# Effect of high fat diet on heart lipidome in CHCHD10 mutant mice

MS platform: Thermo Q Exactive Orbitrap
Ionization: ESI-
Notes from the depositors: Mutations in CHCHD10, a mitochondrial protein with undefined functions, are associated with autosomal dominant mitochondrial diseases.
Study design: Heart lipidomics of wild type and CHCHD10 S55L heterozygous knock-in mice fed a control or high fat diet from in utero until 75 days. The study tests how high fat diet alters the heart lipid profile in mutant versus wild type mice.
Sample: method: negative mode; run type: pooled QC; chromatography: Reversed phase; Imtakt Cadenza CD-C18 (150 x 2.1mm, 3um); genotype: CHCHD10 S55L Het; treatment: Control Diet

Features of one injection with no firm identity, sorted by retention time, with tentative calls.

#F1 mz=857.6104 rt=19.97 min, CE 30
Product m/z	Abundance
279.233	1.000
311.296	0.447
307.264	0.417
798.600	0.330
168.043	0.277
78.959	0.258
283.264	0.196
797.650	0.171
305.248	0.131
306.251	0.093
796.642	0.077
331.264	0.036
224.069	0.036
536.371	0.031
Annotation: Probably PC 38:3, C46H86NO8P, as [M+HCOO]-. The selected precursor is its M+1 isotope peak. The spectrum may be mixed.

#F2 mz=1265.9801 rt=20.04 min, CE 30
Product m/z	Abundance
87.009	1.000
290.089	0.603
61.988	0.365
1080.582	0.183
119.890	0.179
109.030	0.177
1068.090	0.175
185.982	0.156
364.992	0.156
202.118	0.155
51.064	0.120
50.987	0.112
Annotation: Unknown.

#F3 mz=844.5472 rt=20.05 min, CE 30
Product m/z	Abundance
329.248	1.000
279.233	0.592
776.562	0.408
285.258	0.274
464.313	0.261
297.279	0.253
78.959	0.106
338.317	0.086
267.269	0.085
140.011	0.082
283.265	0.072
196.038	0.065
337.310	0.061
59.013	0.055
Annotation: Tentatively the lipid PE O-40:6 (C45H80NO7P, [M-H+HCOONa]-). This ion alone may not settle the call.
Annotated peaks: 329.248 = C22H33O2-; 297.279 = C19H37O2-; 285.258 = C21H33-; 283.265 = C18H35O2-; 279.233 = C18H31O2-; 267.269 = C18H35O-; 78.959 = O3P-; 59.013 = C2H3O2-

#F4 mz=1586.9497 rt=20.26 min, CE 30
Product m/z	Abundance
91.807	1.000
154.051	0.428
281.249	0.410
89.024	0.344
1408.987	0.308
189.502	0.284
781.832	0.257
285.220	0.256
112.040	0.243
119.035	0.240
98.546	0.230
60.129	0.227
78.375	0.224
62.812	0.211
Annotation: Tentative composition C77H140N3O30-. This scan alone may not settle the call. Much of the strong signal is not assigned to this ion.

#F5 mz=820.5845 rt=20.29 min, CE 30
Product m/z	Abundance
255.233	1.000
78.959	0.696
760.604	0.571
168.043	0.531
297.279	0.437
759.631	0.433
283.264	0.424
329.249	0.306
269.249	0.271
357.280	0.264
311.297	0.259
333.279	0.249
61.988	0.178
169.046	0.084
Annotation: Composition C47H83NO8P-; not identified further. Likely class: Glycerophospholipids. This scan alone may not settle the call. The spectrum may be mixed.
Annotated peaks: 357.280 = C24H37O2-; 333.279 = C22H37O2-; 329.249 = C22H33O2-; 297.279 = C19H37O2-; 283.264 = C18H35O2-; 269.249 = C17H33O2-; 255.233 = C16H31O2-; 168.043 = C4H11NO4P-; 78.959 = O3P-

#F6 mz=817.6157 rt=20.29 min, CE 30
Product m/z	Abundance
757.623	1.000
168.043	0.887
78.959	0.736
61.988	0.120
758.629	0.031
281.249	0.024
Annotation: Tentative composition C45H87NO9P-. The selected precursor is its M+1 isotope peak. The spectrum may be mixed.

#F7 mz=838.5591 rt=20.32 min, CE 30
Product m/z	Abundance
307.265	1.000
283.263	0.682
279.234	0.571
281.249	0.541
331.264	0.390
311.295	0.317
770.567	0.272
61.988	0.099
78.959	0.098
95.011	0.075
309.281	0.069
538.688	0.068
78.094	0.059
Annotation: Tentative composition C46H81NO10P-.
Annotated peaks: 331.264 = C22H35O2-; 311.295 = C20H39O2-; 307.265 = C20H35O2-; 283.263 = C18H35O2-; 281.249 = C18H33O2-; 279.234 = C18H31O2-; 78.959 = O3P-

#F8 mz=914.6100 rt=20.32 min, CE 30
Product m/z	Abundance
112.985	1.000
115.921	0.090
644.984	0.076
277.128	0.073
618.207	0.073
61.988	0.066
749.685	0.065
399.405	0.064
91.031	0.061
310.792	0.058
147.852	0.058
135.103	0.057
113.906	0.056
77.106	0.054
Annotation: Tentative composition C47H90NNaO12P-. This ion alone may not settle the call.
Annotated peaks: 277.128 = C12H21O7-; 135.103 = C6H15O3-; 112.985 = C2H2NaO4-

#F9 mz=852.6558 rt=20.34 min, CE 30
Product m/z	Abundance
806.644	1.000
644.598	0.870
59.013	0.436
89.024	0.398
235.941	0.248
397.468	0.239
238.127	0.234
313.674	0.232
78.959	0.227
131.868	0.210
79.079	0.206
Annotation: Unassigned.

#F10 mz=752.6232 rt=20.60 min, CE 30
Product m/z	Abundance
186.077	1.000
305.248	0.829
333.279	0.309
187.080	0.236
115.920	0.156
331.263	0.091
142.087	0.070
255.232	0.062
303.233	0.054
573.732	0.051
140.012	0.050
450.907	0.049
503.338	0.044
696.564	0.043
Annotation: Ranked ion formulas (unconfirmed): C45H86NO5S- (score 0.15, explains 69%). The spectrum may be mixed.

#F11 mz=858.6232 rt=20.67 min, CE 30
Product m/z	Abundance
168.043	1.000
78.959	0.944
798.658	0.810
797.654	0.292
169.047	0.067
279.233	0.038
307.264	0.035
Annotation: Probably PC 38:2, C46H88NO8P, as [M+HCOO]-. This scan alone may not settle the call. The spectrum may be mixed.
Annotated peaks: 168.043 = C4H11NO4P-; 78.959 = O3P-

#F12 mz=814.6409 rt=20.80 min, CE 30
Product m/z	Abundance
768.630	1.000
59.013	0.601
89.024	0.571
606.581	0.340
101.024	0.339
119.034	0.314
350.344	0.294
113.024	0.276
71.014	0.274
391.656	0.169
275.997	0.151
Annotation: Composition C46H88NO10-; not identified further.
Annotated peaks: 606.581 = C39H76NO3-; 350.344 = C23H44NO-; 119.034 = C4H7O4-; 113.024 = C5H5O3-; 101.024 = C4H5O3-; 89.024 = C3H5O3-; 71.014 = C3H3O2-; 59.013 = C2H3O2-

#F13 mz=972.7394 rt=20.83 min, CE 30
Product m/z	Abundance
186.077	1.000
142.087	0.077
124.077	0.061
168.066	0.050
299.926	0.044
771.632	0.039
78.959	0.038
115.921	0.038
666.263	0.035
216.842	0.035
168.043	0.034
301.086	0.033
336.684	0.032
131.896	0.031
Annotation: No annotation.

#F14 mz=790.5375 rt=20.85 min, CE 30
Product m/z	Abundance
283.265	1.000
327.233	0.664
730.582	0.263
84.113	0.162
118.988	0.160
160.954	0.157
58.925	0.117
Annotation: Tentative composition C45H77NO8P-. Likely class: Glycerophospholipids.
Annotated peaks: 327.233 = C22H31O2-; 283.265 = C18H35O2-

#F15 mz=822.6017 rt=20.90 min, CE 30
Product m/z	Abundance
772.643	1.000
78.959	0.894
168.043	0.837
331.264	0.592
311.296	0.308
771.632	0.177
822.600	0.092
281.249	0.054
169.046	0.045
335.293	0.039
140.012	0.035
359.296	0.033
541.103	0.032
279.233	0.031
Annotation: Tentative composition C47H85NO8P-. This ion alone may not settle the call. The spectrum may be mixed.
Annotated peaks: 822.600 = precursor; 331.264 = C22H35O2-; 311.296 = C20H39O2-; 281.249 = C18H33O2-; 168.043 = C4H11NO4P-; 78.959 = O3P-

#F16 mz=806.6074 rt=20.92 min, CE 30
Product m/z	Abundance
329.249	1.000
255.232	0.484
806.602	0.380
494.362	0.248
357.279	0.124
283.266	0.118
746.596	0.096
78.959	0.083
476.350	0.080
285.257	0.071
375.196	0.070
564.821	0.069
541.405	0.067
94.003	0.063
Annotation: C47H85NO7P-; most likely C47H86NO7P as [M-H]-. No structure assigned. Likely class: Glycerophospholipids.
Annotated peaks: 806.602 = precursor; 494.362 = C25H53NO6P-; 476.350 = C25H51NO5P-; 375.196 = C25H27O3-; 357.279 = C24H37O2-; 329.249 = C22H33O2-; 255.232 = C16H31O2-; 78.959 = O3P-

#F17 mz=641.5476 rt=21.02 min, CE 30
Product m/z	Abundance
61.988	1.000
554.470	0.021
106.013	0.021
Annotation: Ranked ion formulas (unconfirmed): C37H73N2O6- (score 0.37, explains 74%).

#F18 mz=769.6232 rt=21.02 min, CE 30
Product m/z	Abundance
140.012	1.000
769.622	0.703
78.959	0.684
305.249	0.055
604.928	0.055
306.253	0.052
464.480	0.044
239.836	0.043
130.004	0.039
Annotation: Probably PE-Cer 42:2;O2, C44H87N2O6P, as [M-H]-.
Annotated peaks: 769.622 = precursor; 305.249 = C20H33O2-; 140.012 = C2H7NO4P-; 78.959 = O3P-

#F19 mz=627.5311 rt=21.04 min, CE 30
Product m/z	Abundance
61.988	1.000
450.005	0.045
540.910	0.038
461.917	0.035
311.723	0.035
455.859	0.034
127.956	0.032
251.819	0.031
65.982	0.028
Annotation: Ranked ion formulas (unconfirmed): C36H71N2O6- (score 0.49, explains 40%).

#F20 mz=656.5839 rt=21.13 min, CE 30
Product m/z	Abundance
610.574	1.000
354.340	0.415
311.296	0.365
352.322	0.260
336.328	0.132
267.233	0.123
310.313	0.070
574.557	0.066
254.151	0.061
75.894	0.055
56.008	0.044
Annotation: Composition C39H78NO6-; not identified further.

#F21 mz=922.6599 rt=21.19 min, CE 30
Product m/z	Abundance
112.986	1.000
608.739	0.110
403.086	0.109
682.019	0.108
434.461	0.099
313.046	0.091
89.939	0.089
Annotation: Tentative composition C50H93NNaO12-. This ion alone may not settle the call.
Annotated peaks: 403.086 = C14H20NaO12-; 112.986 = C2H2NaO4-

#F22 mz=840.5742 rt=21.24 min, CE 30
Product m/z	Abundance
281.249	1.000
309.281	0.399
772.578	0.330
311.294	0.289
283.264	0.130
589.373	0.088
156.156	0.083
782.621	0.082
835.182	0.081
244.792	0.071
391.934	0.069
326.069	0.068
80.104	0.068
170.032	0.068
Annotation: Tentative composition C46H83NO10P-. This spectrum alone may not be enough to confirm it.
Annotated peaks: 311.294 = C20H39O2-; 283.264 = C18H35O2-; 281.249 = C18H33O2-

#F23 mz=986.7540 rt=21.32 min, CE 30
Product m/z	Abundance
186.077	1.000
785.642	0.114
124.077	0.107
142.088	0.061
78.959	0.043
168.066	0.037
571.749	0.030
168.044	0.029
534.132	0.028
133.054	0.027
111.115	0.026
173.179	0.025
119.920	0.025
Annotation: Unknown.

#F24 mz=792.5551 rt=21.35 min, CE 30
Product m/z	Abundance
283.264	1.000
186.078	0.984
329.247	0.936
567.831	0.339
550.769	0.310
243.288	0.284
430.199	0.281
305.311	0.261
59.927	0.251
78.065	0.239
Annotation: Probably PE 40:5, C45H80NO8P, as [M-H]-.

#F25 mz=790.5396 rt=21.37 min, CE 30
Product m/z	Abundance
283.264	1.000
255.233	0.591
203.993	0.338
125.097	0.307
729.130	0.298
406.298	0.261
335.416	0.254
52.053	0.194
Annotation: Tentatively the lipid PE 40:6 (C45H78NO8P, [M-H]-).
Annotated peaks: 283.264 = C18H35O2-; 255.233 = C16H31O2-; 125.097 = C8H13O-

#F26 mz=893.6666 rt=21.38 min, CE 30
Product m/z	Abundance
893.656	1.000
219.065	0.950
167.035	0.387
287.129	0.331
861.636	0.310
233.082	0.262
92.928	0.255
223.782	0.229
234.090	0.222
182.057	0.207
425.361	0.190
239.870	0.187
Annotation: Tentative composition C59H89O6-.
Annotated peaks: 893.656 = precursor; 287.129 = C17H19O4-; 234.090 = C13H14O4-•; 233.082 = C13H13O4-; 219.065 = C12H11O4-; 167.035 = C8H7O4-

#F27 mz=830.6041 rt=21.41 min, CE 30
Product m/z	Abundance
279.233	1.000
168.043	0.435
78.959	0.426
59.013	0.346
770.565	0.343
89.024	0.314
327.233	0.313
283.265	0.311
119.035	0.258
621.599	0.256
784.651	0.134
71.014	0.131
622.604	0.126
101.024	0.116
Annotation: C49H85NO7P-; most likely C49H86NO7P as [M-H]-. No structure assigned. Likely class: Glycerophospholipids. This scan alone may not settle the call. The spectrum may be mixed.
Annotated peaks: 621.599 = C44H77O-; 327.233 = C22H31O2-; 279.233 = C18H31O2-; 168.043 = C4H11NO4P-; 119.035 = C4H7O4-; 101.024 = C4H5O3-; 89.024 = C3H5O3-; 78.959 = O3P-; 71.014 = C3H3O2-; 59.013 = C2H3O2-

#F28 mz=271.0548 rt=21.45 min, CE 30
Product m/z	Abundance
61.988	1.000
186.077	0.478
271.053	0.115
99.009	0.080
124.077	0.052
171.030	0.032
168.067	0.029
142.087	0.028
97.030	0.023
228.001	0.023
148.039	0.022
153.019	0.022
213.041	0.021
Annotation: No annotation.

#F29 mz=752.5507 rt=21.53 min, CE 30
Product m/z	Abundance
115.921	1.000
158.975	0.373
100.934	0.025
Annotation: Tentative composition C43H77NO7P-. The selected precursor is its M+2 isotope peak.
